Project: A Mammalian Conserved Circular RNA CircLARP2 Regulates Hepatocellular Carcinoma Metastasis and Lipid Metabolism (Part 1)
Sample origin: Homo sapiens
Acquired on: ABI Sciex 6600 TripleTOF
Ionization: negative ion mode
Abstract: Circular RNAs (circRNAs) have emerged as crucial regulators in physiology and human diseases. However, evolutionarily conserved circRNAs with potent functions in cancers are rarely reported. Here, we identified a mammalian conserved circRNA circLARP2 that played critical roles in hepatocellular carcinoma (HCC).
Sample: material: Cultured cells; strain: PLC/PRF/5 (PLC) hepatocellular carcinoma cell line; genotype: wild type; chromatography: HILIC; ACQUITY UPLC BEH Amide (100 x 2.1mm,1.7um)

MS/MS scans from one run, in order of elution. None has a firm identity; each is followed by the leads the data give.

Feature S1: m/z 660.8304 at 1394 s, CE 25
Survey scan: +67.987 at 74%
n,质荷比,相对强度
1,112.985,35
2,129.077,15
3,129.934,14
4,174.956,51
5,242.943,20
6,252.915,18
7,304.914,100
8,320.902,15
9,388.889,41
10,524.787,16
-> Reads as inorganic or metal-containing ion. Estimated probability 0.80.

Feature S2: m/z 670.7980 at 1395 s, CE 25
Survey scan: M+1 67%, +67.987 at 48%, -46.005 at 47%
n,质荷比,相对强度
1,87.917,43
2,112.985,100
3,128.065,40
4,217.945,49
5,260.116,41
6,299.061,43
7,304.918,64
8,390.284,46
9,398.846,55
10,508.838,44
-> Reads as inorganic or metal-containing ion. Estimated probability 0.65.

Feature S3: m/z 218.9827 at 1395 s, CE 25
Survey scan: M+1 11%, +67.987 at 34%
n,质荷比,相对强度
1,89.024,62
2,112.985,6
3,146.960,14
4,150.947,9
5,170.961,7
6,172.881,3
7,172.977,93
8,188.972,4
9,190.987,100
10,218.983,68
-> Reads as inorganic or metal-containing ion. Estimated probability 0.80.

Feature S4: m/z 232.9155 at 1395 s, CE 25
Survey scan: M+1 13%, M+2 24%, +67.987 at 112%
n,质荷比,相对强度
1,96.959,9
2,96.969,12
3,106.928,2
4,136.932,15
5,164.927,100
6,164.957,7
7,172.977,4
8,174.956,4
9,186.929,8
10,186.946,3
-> Reads as inorganic or metal-containing ion. Estimated probability 0.80.

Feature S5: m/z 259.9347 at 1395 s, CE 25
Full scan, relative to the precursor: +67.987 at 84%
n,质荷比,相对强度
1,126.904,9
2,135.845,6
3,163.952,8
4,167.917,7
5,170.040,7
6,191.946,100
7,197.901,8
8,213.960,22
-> Reads as inorganic or metal-containing ion. Estimated probability 0.80.

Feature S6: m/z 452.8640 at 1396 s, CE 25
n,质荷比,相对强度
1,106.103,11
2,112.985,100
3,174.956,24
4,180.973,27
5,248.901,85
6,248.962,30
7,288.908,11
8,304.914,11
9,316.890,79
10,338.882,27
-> Reads as inorganic or metal-containing ion. Estimated probability 0.80. The spectrum may be mixed.

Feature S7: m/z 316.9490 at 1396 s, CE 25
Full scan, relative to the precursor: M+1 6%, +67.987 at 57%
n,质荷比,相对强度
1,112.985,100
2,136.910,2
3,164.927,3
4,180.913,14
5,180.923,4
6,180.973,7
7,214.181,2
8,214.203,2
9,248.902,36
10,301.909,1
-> Reads as inorganic or metal-containing ion. Estimated probability 0.80.

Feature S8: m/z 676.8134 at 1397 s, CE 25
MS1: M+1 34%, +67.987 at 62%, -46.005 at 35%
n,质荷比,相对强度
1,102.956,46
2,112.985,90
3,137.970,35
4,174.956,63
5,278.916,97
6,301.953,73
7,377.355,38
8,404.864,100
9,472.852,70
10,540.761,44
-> Reads as inorganic or metal-containing ion. Estimated probability 0.80.

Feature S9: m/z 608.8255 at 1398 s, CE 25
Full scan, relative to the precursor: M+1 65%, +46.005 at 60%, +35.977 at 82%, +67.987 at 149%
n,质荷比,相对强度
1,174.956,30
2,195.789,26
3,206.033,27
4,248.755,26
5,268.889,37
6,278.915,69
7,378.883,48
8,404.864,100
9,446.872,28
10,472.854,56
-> Reads as inorganic or metal-containing ion. Estimated probability 0.65.

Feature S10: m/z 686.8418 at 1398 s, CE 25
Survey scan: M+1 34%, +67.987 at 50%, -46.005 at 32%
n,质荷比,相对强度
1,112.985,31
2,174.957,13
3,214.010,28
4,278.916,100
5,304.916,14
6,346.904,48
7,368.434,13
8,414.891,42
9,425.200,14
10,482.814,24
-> Reads as inorganic or metal-containing ion. Estimated probability 0.80.

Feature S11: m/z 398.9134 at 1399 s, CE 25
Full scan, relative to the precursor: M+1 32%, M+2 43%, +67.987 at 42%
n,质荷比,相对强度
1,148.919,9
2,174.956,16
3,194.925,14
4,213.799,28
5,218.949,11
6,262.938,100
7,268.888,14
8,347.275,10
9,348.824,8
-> Reads as inorganic or metal-containing ion. Estimated probability 0.80.

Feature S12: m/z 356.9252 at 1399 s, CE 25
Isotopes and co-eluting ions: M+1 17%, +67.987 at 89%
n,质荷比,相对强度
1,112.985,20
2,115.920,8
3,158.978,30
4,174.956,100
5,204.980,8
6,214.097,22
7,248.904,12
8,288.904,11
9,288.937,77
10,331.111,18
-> Reads as inorganic or metal-containing ion. Estimated probability 0.80.

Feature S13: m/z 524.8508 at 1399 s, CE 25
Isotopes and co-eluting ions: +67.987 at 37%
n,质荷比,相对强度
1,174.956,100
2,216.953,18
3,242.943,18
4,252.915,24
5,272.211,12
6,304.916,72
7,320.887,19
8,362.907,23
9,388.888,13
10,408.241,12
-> Reads as inorganic or metal-containing ion. Estimated probability 0.80.

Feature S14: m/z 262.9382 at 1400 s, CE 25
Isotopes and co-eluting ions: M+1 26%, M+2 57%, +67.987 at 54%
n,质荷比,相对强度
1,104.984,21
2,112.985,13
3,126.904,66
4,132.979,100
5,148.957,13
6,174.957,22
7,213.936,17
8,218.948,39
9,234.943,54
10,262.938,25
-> Reads as inorganic or metal-containing ion. Estimated probability 0.80.

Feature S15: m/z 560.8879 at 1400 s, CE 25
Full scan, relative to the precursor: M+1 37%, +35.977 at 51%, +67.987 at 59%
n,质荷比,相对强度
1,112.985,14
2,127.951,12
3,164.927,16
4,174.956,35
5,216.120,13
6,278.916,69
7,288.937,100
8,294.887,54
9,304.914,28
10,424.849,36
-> Reads as inorganic or metal-containing ion. Estimated probability 0.80.

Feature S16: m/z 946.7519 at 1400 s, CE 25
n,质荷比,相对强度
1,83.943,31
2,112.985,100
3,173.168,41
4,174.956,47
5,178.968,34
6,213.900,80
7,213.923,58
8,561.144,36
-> Best ion formula, uncertain: C53H105NO10P-. Much of the strong signal is not assigned to this ion.

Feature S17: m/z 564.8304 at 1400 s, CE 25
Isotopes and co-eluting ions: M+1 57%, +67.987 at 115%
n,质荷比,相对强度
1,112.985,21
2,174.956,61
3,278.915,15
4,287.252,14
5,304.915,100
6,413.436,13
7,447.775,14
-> Reads as inorganic or metal-containing ion. Estimated probability 0.80.

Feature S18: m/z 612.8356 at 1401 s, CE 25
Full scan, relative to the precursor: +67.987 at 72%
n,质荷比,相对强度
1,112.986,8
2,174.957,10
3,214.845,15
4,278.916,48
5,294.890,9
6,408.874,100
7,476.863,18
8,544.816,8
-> Reads as inorganic or metal-containing ion. Estimated probability 0.80.

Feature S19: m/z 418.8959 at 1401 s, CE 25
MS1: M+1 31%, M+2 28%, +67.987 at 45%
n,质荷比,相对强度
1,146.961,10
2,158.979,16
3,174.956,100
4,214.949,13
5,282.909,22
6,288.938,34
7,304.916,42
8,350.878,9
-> Reads as inorganic or metal-containing ion. Estimated probability 0.80.

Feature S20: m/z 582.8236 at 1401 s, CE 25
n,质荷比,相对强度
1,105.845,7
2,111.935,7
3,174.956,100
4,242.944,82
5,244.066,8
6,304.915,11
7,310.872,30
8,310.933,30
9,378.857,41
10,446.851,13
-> Reads as inorganic or metal-containing ion. Estimated probability 0.80. The spectrum may be mixed.

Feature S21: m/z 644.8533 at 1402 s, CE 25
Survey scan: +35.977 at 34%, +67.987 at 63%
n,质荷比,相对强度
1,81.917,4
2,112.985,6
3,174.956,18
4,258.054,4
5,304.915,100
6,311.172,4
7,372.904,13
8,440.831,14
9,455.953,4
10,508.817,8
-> Reads as inorganic or metal-containing ion. Estimated probability 0.80.

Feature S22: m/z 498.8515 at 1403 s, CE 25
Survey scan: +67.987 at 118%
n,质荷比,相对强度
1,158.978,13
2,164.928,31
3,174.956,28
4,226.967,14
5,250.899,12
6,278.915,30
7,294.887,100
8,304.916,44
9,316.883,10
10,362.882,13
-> Reads as inorganic or metal-containing ion. Estimated probability 0.80.

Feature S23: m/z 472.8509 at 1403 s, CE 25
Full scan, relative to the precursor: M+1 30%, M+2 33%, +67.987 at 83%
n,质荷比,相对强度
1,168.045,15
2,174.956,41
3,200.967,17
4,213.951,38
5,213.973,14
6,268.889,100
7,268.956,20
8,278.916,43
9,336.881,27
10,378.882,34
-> Reads as inorganic or metal-containing ion. Estimated probability 0.80.

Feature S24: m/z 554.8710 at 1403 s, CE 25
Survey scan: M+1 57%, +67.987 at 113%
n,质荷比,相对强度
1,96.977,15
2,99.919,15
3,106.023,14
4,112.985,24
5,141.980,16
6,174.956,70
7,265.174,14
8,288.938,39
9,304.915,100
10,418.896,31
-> Reads as inorganic or metal-containing ion. Estimated probability 0.80.

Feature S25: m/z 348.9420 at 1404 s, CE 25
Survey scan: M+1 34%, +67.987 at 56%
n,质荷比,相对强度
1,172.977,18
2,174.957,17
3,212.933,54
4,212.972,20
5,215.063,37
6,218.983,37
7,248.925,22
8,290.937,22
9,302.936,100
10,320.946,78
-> Reads as inorganic or metal-containing ion. Estimated probability 0.80.

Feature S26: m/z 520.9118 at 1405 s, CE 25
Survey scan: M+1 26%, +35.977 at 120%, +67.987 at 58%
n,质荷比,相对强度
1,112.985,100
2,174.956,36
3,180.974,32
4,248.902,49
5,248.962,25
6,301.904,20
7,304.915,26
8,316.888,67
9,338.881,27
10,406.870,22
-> Reads as inorganic or metal-containing ion. Estimated probability 0.80.

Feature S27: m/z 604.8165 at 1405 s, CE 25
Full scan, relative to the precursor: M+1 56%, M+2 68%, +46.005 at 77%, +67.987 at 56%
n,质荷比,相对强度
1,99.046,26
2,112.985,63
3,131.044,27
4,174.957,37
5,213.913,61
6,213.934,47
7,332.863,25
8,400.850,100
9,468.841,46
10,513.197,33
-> Reads as inorganic or metal-containing ion. Estimated probability 0.65.

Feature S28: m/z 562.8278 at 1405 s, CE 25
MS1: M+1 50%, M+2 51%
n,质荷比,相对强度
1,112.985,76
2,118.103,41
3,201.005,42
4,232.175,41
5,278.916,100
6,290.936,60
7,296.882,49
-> Reads as inorganic or metal-containing ion. Estimated probability 0.65.

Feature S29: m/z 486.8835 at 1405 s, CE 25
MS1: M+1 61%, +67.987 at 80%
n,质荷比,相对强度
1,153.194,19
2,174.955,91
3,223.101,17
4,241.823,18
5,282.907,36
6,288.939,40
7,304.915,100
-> Reads as inorganic or metal-containing ion. Estimated probability 0.80.

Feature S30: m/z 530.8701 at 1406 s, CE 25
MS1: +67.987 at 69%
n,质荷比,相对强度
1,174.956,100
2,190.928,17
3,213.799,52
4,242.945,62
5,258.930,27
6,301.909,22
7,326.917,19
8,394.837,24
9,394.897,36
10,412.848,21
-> Reads as inorganic or metal-containing ion. Estimated probability 0.65.

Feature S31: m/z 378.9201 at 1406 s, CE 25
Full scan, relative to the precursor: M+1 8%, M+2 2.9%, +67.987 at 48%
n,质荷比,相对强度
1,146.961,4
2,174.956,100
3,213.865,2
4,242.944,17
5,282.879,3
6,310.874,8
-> Reads as inorganic or metal-containing ion. Estimated probability 0.80.

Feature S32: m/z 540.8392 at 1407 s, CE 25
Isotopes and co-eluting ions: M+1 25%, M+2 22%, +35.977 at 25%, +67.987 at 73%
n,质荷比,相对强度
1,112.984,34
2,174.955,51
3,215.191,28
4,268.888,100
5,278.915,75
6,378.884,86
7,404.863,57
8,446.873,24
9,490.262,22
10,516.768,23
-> Reads as inorganic or metal-containing ion. Estimated probability 0.80.

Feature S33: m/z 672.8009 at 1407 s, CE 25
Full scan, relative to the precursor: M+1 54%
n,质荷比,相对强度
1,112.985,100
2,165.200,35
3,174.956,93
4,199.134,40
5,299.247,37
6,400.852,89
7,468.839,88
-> Reads as inorganic or metal-containing ion. Estimated probability 0.80.

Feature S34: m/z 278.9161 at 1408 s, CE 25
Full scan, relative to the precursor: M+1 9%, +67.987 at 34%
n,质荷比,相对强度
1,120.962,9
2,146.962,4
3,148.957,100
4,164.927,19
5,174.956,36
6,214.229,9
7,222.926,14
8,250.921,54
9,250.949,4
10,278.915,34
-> Reads as inorganic or metal-containing ion. Estimated probability 0.80.
